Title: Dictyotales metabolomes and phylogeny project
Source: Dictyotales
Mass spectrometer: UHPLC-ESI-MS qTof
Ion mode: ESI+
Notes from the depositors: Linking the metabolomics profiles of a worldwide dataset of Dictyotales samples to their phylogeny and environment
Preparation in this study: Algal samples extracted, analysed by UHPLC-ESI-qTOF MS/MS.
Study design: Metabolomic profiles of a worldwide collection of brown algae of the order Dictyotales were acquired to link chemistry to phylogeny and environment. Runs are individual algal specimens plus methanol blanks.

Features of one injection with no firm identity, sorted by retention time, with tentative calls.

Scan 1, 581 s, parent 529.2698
(369.097 0.01) (307.170 0.01) (305.261 0.01) (304.269 0.03) (304.253 0.06) (303.253 0.36)[C17H35O4+] (286.247 0.18) (285.243 1.00)[C17H33O3+] (285.220 0.01) (263.245 0.02) (247.231 0.02) (245.222 0.02) (229.220 0.05) (212.208 0.12) (211.206 0.62)[C14H27O+] (209.017 0.01) (193.196 0.03) (191.002 0.06)[C6H7O5S+] (137.133 0.05)[C10H17+] (127.149 0.01) (127.041 0.02) (123.117 0.06)[C9H15+] (113.135 0.01) (111.117 0.06)[C8H15+] (111.044 0.01) (110.102 0.01) (109.101 0.13)[C8H13+] (109.029 0.03) (97.101 0.06)[C7H13+] (96.088 0.01) (95.086 0.15)[C7H11+] (85.101 0.09)[C6H13+] (83.085 0.01) (81.070 0.05)[C6H9+] (71.086 0.03) (57.070 0.07)[C4H9+]
Which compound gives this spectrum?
Tentatively the lipid SQMG 14:0 (C23H44O11S, [M+H]+).

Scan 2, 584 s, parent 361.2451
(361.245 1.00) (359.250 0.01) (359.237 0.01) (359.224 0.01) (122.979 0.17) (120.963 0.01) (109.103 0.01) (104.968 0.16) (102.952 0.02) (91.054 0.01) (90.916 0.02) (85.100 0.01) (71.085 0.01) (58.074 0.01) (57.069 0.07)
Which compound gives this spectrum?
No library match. No confident formula. Low-mass fragments fit 91.054 C7H7+, 71.085 C5H11+, 57.069 C4H9+.

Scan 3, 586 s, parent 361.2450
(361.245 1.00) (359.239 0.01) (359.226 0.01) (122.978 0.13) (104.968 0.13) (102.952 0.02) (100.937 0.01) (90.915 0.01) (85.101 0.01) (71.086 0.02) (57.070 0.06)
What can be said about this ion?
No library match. No confident formula. Low-mass fragments fit 85.101 C6H13+, 71.086 C5H11+, 57.070 C4H9+.

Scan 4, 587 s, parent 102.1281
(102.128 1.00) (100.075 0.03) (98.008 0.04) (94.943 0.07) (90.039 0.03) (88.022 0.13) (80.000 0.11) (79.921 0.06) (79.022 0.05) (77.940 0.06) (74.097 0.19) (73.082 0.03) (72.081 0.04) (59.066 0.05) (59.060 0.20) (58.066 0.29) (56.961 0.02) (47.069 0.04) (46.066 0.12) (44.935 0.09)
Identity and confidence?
Tentatively Triethylamine, CCN(CC)CC (C6H15N, [M+H]+).

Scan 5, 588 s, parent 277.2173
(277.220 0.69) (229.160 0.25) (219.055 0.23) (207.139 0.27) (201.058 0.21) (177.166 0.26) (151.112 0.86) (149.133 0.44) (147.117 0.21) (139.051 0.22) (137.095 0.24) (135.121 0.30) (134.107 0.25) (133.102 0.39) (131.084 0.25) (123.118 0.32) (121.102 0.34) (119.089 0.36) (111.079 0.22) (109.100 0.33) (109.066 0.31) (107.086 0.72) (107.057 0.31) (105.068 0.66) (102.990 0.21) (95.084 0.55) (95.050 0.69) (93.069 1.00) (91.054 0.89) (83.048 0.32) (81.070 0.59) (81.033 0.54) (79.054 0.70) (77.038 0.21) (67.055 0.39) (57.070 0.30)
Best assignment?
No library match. No confident formula. Low-mass fragments fit 151.112 C10H15O+, 149.133 C11H17+, 147.117 C11H15+, 121.102 C9H13+, 107.086 C8H11+, 91.054 C7H7+, 81.070 C6H9+, 79.054 C6H7+, 67.055 C5H7+, 57.070 C4H9+. Possible markers: 91.054 (benzyl or tropylium).

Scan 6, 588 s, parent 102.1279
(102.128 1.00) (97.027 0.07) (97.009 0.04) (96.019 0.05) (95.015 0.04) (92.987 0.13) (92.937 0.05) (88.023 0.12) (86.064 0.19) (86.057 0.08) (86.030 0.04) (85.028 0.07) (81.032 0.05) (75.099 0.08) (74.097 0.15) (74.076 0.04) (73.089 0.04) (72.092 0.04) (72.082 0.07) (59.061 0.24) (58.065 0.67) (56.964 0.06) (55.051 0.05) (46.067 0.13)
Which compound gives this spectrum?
Composition C6H16N+; not identified further. This scan alone may not settle the call.

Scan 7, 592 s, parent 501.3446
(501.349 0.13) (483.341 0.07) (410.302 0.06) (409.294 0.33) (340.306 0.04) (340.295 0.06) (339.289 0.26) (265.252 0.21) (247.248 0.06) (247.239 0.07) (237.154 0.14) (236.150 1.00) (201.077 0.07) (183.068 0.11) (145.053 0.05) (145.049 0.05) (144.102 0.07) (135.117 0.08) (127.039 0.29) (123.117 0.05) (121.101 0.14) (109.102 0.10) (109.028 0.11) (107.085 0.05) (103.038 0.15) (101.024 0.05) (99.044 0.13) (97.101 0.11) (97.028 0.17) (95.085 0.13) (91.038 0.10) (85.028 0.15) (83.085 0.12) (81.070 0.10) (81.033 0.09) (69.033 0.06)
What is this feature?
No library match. No confident formula. Low-mass fragments fit 144.102 C7H14NO2+, 135.117 C10H15+, 127.039 C6H7O3+, 121.101 C9H13+, 109.102 C8H13+, 109.028 C6H5O2+, 101.024 C4H5O3+, 99.044 C5H7O2+, 97.101 C7H13+, 97.028 C5H5O2+, 95.085 C7H11+, 91.038 C3H7O3+, 85.028 C4H5O2+, 83.085 C6H11+, 81.070 C6H9+, 81.033 C5H5O+.

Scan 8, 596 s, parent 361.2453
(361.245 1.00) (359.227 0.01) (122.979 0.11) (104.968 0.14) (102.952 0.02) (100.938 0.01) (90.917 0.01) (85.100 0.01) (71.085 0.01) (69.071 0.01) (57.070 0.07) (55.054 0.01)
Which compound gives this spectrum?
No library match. No confident formula. Low-mass fragments fit 71.085 C5H11+, 57.070 C4H9+.

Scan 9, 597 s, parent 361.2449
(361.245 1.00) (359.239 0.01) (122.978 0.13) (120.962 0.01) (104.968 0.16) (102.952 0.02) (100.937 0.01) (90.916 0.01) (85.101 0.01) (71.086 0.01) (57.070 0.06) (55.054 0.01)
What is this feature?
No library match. No confident formula. Low-mass fragments fit 71.086 C5H11+, 57.070 C4H9+, 55.054 C4H7+.

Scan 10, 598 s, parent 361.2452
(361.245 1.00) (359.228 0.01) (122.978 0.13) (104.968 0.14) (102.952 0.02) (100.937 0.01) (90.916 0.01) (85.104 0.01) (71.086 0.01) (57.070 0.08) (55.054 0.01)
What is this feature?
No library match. No confident formula. Low-mass fragments fit 71.086 C5H11+, 57.070 C4H9+.

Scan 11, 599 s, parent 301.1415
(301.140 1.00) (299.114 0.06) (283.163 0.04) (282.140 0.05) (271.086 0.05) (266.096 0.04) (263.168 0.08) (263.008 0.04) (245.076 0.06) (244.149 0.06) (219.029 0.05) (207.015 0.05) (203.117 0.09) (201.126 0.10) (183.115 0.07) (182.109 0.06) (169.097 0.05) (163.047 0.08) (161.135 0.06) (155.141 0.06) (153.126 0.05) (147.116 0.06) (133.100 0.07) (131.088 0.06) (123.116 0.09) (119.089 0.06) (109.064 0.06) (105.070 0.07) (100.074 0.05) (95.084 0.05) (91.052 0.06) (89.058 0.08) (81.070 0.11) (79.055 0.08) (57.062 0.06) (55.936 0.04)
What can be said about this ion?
Ion formula probably C16H22NaO4+.

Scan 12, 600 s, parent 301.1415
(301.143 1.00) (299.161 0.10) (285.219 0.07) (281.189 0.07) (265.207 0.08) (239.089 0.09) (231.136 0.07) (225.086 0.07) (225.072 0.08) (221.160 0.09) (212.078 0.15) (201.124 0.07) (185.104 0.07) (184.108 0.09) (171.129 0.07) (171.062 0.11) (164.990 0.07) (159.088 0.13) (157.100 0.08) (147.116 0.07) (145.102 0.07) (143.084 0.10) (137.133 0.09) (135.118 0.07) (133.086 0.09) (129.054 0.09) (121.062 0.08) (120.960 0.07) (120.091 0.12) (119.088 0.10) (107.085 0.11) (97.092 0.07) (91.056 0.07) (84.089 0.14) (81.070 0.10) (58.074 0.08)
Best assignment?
Ion formula probably C16H22NaO4+. This scan alone may not settle the call.

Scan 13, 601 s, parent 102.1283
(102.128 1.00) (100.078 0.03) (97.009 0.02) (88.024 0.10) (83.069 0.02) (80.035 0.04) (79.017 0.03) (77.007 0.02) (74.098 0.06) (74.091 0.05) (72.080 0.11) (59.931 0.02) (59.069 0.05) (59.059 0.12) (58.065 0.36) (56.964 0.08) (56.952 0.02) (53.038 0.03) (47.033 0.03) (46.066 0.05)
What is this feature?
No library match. No confident formula. Precursor loses C2H4 to 74.098, C4H8 to 46.066. Low-mass fragments fit 58.065 C3H8N+.

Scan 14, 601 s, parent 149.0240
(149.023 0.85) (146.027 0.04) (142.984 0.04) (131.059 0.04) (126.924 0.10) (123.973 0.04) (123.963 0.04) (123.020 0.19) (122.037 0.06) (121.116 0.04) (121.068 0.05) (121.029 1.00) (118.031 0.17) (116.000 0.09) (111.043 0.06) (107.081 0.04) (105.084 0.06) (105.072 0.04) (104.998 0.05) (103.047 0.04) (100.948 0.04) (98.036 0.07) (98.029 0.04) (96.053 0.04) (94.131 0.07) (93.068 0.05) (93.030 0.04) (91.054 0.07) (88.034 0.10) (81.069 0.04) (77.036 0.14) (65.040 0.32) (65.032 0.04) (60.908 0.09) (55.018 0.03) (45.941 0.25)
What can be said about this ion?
Composition C8H5O3+; not identified further. This scan alone may not settle the call.

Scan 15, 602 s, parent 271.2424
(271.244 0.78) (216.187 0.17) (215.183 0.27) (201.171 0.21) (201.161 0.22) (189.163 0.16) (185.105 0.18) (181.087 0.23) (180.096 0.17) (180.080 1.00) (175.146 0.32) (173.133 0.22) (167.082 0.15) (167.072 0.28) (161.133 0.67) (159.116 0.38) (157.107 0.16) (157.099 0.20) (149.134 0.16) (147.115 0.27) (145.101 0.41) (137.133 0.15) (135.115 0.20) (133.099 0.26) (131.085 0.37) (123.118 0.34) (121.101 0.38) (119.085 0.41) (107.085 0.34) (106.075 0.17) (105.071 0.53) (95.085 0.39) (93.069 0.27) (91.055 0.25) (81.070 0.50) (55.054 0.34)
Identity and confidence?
Composition C20H31+; not identified further.

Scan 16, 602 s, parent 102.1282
(102.128 1.00)[precursor] (100.033 0.02) (100.025 0.02) (95.017 0.04) (89.002 0.02) (88.021 0.03) (82.012 0.02) (80.033 0.02) (79.015 0.02) (74.096 0.17)[C4H12N+ loss of C2H4] (72.082 0.06) (60.065 0.03) (60.056 0.02) (59.062 0.10) (58.065 0.25)[C3H8N+ loss of C3H8] (56.964 0.08) (56.048 0.03) (51.024 0.03) (46.065 0.03)[C2H8N+ loss of C4H8]
Annotation?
Tentatively Triethylamine, CCN(CC)CC (C6H15N, [M+H]+). Likely class: Organonitrogen compounds.
Chance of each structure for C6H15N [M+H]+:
- Triethylamine, CCN(CC)CC: 64%
- none of these: 36%
